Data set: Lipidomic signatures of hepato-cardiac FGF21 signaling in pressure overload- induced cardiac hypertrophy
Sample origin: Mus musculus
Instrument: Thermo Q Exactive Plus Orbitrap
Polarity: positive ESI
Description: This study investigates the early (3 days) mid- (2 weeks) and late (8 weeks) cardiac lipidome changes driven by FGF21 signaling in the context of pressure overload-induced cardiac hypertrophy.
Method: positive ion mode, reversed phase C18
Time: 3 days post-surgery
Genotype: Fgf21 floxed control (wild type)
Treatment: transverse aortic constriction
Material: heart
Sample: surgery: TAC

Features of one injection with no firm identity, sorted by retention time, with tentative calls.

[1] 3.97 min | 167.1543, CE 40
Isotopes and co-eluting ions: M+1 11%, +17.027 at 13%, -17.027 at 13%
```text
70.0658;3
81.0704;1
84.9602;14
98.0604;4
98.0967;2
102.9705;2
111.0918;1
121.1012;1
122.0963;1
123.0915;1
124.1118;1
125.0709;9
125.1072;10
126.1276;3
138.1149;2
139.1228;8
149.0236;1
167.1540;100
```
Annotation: Composition C10H19N2+; not identified further.

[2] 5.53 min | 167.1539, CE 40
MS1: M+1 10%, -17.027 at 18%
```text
70.0658;2 C4H8N+ loss of C6H11N
72.0815;1 C4H10N+ loss of C6H9N
84.9602;11
96.0807;1 C6H10N+ loss of C4H9N
98.0602;3
98.0966;2 C6H12N+ loss of C4H7N
102.9705;2
107.0855;1 C8H11+ loss of C2H8N2
111.0916;1 C6H11N2+ loss of C4H8
122.0963;1 C8H12N+ loss of C2H7N
123.0917;1 C7H11N2+ loss of C3H8
125.0709;11
125.1072;8 C7H13N2+ loss of C3H6
126.1277;3 C8H16N+ loss of C2H3N
138.1147;3
139.1225;8 C8H15N2+ loss of C2H4
149.0225;2
167.1539;100 C10H19N2+ precursor
```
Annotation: Composition C10H19N2+; not identified further.

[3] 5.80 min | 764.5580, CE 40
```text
55.0551;7 C4H7+
57.0707;16 C4H9+
60.0816;6 C3H10N+
67.0550;30 C5H7+
69.0706;7 C5H9+
71.0862;9 C5H11+
79.0549;8 C6H7+
81.0704;29 C6H9+
86.0969;30 C5H12N+
91.0547;5 C7H7+
93.0704;7 C7H9+
95.0859;24 C7H11+
109.1014;10 C8H13+
123.1169;5 C9H15+
124.9998;21 C2H6O4P+
184.0730;100 C5H15NO4P+
575.5019;87 C37H67O4+ loss of C7H12NO3P
623.4967;6
```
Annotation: C44H79NO7P+; most likely C44H78NO7P as [M+H]+. No structure assigned. The spectrum may be mixed.

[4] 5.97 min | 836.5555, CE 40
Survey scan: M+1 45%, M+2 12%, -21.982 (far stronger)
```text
67.0549;28 C5H7+
68.8845;20
71.0735;14
79.0549;16 C6H7+
81.0704;17 C6H9+
86.0970;100 C5H12N+
91.0546;22 C7H7+
93.0703;21 C7H9+
95.0858;16 C7H11+
105.0706;15 C8H9+
125.0001;23
146.9814;54 C2H5NaO4P+
184.0733;95
185.0763;13
651.5333;13
653.4888;21
777.4825;59 C45H71NaO7P+ loss of C3H9N
836.5530;19 C48H80NNaO7P+ precursor
```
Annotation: Ion formula probably C48H80NNaO7P+.

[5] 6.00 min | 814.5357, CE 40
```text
60.0816;6 C3H10N+
71.0736;4
86.0969;29 C5H12N+
98.9844;4
124.9997;21
184.0729;100
673.5172;4
```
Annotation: Ion formula probably C45H78NNaO8P+. Likely class: Glycerophospholipids. The spectrum may be mixed.

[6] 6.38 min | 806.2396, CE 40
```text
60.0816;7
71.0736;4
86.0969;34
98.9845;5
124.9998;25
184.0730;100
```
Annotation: Small ions: 86.0969 C5H12N+, 60.0816 C3H10N+. No formula scored well. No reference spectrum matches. The spectrum may be mixed.

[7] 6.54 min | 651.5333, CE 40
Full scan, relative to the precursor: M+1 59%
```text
55.0551;17 C4H7+
57.0707;51 C4H9+
67.0549;55 C5H7+
69.0706;12 C5H9+
71.0862;26 C5H11+
79.0548;51 C6H7+
81.0704;43 C6H9+
85.1017;15 C6H13+
91.0547;73 C7H7+
93.0703;30 C7H9+
95.0859;42 C7H11+
105.0701;31 C8H9+
107.0857;13 C8H11+
109.1013;17 C8H13+
117.0699;23 C9H9+
119.0856;17 C9H11+
131.0855;24 C10H11+
651.5338;100 C43H71O4+ precursor
```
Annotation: Ion formula probably C43H71O4+.

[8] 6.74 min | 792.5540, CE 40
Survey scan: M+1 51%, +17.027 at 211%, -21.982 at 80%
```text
57.0708;7 C4H9+
60.0816;5 C3H10N+
67.0550;13 C5H7+
71.0862;6 C5H11+
72.0814;34 C4H10N+
79.0548;9 C6H7+
81.0704;11 C6H9+
86.0969;28 C5H12N+
91.0546;15 C7H7+
93.0703;6 C7H9+
95.0859;11 C7H11+
105.0703;6 C8H9+
124.9998;18 C2H6O4P+
170.0573;17 C4H13NO4P+
184.0730;100 C5H15NO4P+
607.7061;5
623.5026;49
651.5255;6
```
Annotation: Composition C45H79NO8P+; not identified further. This scan alone may not settle the call.
